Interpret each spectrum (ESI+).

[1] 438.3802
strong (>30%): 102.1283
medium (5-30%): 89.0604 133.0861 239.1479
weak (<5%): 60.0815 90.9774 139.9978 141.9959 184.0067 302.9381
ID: Best ion formula, uncertain: C23H52NO6+. Elutes at 1.0 min.

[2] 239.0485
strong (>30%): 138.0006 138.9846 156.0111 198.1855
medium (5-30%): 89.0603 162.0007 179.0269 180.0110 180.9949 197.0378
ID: Probably not a sample metabolite as such: iron adduct ion, FeC9H15N2O2+. Elutes at 1.0 min.

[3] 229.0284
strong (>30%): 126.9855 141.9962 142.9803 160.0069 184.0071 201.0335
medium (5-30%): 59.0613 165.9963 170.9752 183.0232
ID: Likely metal adduct ion. Elutes at 1.0 min.

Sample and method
Species: Homo sapiens
Mass spectrometer: Q-Exactive
Study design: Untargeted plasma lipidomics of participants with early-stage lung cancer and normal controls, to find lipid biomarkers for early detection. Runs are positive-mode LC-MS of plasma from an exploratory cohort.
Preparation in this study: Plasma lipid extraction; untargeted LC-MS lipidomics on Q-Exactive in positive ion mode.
Method: positive mode LC-MS, Q-Exactive
Clinical group: normal control
Material: plasma
Study: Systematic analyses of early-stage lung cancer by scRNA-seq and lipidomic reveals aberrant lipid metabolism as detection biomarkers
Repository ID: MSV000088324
